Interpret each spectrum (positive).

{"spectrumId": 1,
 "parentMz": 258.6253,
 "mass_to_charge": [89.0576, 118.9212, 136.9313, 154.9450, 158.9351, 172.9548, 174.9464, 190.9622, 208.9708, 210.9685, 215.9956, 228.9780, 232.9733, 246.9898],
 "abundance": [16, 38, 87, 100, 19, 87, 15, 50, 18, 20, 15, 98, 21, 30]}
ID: Likely inorganic or metal-containing ion. Elutes at 7.9 min.

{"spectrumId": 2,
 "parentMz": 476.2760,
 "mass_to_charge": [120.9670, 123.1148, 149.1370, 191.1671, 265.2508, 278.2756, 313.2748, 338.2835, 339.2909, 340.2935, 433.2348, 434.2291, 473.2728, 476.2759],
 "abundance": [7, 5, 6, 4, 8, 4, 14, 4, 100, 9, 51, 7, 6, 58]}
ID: The ion is C21H44NNaO7P+. Elutes at 8.2 min.

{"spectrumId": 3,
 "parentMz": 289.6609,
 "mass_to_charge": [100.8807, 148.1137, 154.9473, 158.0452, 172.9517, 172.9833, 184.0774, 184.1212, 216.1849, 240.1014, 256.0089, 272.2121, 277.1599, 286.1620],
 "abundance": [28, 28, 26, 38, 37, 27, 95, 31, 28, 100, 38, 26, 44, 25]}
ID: No confident formula. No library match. Elutes at 8.3 min.

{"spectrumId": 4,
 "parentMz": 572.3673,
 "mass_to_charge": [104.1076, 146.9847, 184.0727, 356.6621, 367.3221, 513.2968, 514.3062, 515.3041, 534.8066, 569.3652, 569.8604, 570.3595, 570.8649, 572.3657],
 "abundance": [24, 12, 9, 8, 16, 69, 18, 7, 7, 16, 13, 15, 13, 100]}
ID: Neutral losses: C3H9N to 513.2968. By mass alone: 104.1076 C5H14NO+. No confident formula. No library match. Elutes at 9.2 min.

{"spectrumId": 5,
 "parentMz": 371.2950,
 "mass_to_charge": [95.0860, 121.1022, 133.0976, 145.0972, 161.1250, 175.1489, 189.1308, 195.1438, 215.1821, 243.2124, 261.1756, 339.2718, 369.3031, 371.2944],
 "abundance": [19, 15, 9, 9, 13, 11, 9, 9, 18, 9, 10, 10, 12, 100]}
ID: The ion is C25H39O2+. Elutes at 8.7 min.

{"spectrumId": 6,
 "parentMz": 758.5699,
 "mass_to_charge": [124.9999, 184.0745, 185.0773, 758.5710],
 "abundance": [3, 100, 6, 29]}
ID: Tentatively the lipid PC 34:2 (C42H80NO8P, [M+H]+). Elutes at 8.6 min.
Peaks:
184.0745 C5H15NO4P+
758.5710 C42H81NO8P+ (precursor)

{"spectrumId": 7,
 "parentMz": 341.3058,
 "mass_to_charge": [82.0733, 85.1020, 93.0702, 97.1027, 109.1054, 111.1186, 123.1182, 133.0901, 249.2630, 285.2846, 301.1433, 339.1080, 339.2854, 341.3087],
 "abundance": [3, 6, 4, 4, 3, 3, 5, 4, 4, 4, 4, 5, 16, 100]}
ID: By mass alone: 93.0702 C7H9+, 85.1020 C6H13+. No confident formula. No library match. Elutes at 8.7 min.

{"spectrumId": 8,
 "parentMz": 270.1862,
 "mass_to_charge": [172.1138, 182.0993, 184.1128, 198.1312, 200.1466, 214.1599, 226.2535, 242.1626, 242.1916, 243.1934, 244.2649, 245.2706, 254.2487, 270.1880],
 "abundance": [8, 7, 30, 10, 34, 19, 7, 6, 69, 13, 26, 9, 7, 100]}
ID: C18H24NO+; most likely C18H23NO as [M+H]+. No structure assigned. A better scan would help confirm this. Elutes at 8.7 min.
Structure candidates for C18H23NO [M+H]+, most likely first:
6-tert-butyl-9-ethyl-3,4-dihydro-2H-carbazol-1-one, CCn1c2c(c3cc(C(C)(C)C)ccc31)CCCC2=O, p=10%
CCCn1c2c(c3c(C=O)cccc31)CCC(C)(C)C2, p=9%
none of these, p=81%
Peaks:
172.1138 C12H14N+
184.1128 C13H14N+
214.1599 C15H20N+
242.1916 C17H24N+
270.1880 C18H24NO+ (precursor)

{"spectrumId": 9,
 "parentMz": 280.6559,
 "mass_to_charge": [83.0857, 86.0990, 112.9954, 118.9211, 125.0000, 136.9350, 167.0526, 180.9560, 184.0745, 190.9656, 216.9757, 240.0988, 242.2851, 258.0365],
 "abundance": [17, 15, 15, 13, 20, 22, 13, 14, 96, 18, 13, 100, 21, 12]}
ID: Likely inorganic or metal-containing ion. A better scan would help confirm this. Elutes at 8.3 min.

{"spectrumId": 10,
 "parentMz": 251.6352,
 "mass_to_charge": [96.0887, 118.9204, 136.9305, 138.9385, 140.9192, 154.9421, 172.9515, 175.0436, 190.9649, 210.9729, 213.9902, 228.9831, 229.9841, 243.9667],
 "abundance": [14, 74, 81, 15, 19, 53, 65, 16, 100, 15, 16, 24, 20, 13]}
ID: Likely inorganic or metal-containing ion. Elutes at 8.6 min.

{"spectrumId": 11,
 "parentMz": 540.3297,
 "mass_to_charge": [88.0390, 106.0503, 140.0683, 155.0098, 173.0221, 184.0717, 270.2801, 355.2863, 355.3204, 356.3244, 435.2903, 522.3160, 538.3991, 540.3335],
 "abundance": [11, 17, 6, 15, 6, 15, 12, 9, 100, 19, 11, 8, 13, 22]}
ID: The ion is C25H51NO9P+. Elutes at 9.4 min.

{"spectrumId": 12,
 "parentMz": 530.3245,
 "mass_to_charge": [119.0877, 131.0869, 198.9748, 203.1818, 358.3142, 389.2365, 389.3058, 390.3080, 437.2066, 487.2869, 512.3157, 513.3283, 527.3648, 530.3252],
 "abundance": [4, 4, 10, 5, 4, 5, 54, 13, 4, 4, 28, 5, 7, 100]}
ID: Tentatively the lipid LPE 22:4 (C27H48NO7P, [M+H]+). A better scan would help confirm this. Elutes at 8.5 min.
Peaks:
131.0869 C10H11+
389.3058 C25H41O3+
512.3157 C27H47NO6P+
530.3252 C27H49NO7P+ (precursor)

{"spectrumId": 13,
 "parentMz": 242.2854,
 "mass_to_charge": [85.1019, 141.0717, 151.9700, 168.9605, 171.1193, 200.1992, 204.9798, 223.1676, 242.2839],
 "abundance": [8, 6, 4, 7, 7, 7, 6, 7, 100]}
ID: Ion formula probably C16H36N+. A better scan would help confirm this. Elutes at 9.3 min.

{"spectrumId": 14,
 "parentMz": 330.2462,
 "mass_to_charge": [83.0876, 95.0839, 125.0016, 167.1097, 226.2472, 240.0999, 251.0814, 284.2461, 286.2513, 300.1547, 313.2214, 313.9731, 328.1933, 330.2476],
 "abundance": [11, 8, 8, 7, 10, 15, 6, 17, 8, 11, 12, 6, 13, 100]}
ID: Ion formula probably C18H36NO2S+. A better scan would help confirm this. Elutes at 8.9 min.

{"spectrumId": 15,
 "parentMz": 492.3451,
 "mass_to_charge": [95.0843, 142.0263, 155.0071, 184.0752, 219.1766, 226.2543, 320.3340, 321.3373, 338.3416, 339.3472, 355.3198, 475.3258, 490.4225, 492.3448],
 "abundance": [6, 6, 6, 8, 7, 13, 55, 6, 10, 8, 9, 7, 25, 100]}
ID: Tentatively the lipid LPE O-20:2 (C25H50NO6P, [M+H]+). Elutes at 9.3 min.
Peaks:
142.0263 C2H9NO4P+
184.0752 C5H15NO4P+
226.2543 C15H32N+
320.3340 C22H42N+
492.3448 C25H51NO6P+ (precursor)

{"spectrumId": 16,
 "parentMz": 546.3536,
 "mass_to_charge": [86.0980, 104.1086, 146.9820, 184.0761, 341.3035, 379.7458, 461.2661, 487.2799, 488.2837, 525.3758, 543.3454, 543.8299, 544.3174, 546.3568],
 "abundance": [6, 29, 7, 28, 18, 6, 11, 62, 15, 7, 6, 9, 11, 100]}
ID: Tentatively the lipid LPC 18:0 or its isomer PC O-18:0 (C26H54NO7P, [M+Na]+). Elutes at 9.1 min.
Peaks:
146.9820 C2H5NaO4P+
184.0761 C12H10NO+
461.2661 C21H43NaO7P+
487.2799 C23H45NaO7P+
546.3568 C26H54NNaO7P+ (precursor)

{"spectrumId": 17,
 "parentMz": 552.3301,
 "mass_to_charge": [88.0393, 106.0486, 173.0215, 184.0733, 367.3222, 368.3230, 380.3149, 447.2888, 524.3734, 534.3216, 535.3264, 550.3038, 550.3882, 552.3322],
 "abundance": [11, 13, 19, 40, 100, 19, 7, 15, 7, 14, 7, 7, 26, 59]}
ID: C26H51NO9P+; most likely C26H50NO9P as [M+H]+. No structure assigned. Class: Glycerophospholipids. Elutes at 9.1 min.
Peaks:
88.0393 C3H6NO2+
173.0215 C3H10O6P+
184.0733 C5H15NO4P+
367.3222 C23H43O3+
447.2888 C23H44O6P+
534.3216 C26H49NO8P+
552.3322 C26H51NO9P+ (precursor)

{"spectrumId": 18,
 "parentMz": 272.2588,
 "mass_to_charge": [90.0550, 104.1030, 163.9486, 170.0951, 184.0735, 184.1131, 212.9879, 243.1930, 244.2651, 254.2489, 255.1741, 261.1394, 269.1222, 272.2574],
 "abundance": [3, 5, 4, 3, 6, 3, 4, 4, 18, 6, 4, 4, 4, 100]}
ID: Neutral losses: H2O to 254.2489, CO to 244.2651. By mass alone: 90.0550 C3H8NO2+. No confident formula. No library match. Elutes at 8.7 min.

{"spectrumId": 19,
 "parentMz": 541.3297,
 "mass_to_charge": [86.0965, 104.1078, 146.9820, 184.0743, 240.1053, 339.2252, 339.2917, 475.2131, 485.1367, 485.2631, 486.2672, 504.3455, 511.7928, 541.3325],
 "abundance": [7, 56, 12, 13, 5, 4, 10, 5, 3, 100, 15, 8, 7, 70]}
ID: By mass alone: 104.1078 C5H14NO+, 86.0965 C5H12N+. No confident formula. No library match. Elutes at 8.5 min.

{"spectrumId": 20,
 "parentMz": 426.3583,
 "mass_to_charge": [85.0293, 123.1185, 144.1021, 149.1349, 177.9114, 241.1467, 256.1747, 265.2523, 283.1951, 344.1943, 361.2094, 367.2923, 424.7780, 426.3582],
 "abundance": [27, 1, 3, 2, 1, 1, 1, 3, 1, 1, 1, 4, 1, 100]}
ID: The ion is C25H48NO4+. A better scan would help confirm this. Elutes at 8.8 min.
Peaks:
85.0293 C4H5O2+
144.1021 C7H14NO2+
426.3582 C25H48NO4+ (precursor)

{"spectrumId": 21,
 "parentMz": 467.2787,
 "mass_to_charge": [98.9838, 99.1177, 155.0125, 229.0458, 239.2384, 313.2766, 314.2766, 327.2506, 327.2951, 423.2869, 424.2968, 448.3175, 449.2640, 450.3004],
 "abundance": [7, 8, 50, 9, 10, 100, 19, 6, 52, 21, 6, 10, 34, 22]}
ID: Tentatively the lipid LPG 16:0 (C22H45O9P, [M+H-H2O]+). Elutes at 8.5 min.

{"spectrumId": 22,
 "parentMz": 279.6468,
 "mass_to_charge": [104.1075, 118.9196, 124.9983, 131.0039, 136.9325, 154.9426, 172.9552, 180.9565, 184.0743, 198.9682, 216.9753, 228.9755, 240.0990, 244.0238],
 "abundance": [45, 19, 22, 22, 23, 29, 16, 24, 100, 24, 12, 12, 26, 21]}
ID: No confident formula. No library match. Elutes at 7.9 min.

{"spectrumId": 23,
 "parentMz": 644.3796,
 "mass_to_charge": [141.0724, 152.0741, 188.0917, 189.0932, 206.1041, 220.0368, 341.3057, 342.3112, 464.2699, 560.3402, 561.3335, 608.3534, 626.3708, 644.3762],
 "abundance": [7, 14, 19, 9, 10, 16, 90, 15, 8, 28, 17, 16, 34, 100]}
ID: Ion formula probably C29H59NO12P+. A better scan would help confirm this. Elutes at 8.7 min.
Structure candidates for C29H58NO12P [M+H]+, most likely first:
CCCCCCCCCCCCCCCCCC(=O)OCC(O)COP(=O)(O)OCCNCC1(O)OCC(O)C(O)C1O, p=14%
CCCCCCCCCCCCCCCCCC(=O)OC(CO)COP(=O)(O)OCCNCC1(O)OCC(O)C(O)C1O, p=12%
none of these, p=74%
Peaks:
188.0917 C8H14NO4+
206.1041 C8H16NO5+
220.0368 C11H8O5+•
341.3057 C21H41O3+
626.3708 C29H57NO11P+
644.3762 C29H59NO12P+ (precursor)

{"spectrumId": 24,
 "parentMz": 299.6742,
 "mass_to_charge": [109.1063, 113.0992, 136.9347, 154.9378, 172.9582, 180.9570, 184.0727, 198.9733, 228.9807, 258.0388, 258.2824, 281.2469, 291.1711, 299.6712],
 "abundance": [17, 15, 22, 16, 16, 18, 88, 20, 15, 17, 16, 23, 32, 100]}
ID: No confident formula. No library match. Elutes at 9.1 min.

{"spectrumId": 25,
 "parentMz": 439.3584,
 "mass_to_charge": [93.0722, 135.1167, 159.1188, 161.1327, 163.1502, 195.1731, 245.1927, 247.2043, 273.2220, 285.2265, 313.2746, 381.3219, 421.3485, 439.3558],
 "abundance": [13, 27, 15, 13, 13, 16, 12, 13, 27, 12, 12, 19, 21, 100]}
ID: Neutral losses: H2O to 421.3485. Candidate ion formulas, none certain: C30H47O2+, score 0.82. Assuming C30H47O2+: fragment formulas: 421.3485 C30H45O+, 273.2220 C19H29O+, 161.1327 C12H17+, 135.1167 C10H15+. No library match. Elutes at 9.3 min.

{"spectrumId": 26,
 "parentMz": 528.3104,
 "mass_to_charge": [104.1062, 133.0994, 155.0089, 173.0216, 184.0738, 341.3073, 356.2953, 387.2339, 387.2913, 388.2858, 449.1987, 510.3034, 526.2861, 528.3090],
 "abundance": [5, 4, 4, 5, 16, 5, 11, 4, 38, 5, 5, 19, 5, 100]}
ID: Ion formula probably C27H47NO7P+. Class: Glycerophospholipids. Elutes at 8.1 min.
Peaks:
173.0216 C3H10O6P+
184.0738 C5H15NO4P+
341.3073 C21H41O3+
356.2953 C24H38NO+
387.2913 C25H39O3+
388.2858 C24H38NO3+
528.3090 C27H47NO7P+ (precursor)

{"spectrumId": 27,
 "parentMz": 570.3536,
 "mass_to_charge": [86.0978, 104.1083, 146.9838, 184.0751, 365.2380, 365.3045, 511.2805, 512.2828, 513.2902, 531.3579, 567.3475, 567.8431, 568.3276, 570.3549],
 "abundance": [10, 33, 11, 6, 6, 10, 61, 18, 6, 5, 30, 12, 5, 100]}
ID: Tentatively the lipid LPC 20:2 (C28H54NO7P, [M+Na]+). This ion alone may not settle the call. Elutes at 8.7 min.
Peaks:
86.0978 C5H12N+
104.1083 C5H14NO+
365.3045 C21H42NaO3+
511.2805 C25H45NaO7P+
570.3549 C28H54NNaO7P+ (precursor)

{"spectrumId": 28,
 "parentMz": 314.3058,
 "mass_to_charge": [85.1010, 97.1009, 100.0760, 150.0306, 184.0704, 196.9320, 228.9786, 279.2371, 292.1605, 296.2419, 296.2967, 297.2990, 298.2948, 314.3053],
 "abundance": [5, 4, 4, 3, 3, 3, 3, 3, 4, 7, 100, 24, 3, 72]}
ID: C19H40NO2+; most likely C19H39NO2 as [M+H]+. No structure assigned. A better scan would help confirm this. Elutes at 8.0 min.
Peaks:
85.1010 C6H13+
97.1009 C7H13+
296.2967 C19H38NO+
314.3053 C19H40NO2+ (precursor)

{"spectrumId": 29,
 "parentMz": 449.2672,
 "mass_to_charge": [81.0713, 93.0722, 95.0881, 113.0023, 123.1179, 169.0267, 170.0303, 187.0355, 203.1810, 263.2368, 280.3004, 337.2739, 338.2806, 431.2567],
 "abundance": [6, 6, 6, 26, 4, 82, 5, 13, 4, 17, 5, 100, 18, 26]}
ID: C22H42O7P+; most likely C22H41O7P as [M+H]+. No structure assigned. Class: Glycerophospholipids. A better scan would help confirm this. Elutes at 8.8 min.
Structure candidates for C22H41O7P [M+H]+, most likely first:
CCCCCC=CCC=CCCCCCCCC(=O)OCC(O)COP(=O)(O)OC, p=45%
CCCCCC=CCC=CCCCCCCCC(=O)OC(CO)COP(=O)(O)OC (in silico), p=4%
none of these, p=51%
Peaks:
123.1179 C9H15+
169.0267 C4H10O5P+
337.2739 C21H37O3+
431.2567 C22H40O6P+

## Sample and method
Organism or sample type: Mus musculus
MS platform: maXis
Study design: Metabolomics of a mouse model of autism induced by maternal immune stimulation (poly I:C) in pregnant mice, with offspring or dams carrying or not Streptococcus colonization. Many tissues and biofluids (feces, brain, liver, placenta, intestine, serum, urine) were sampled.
Material: colon
Treatment: poly I:C, no Streptococcus
Study: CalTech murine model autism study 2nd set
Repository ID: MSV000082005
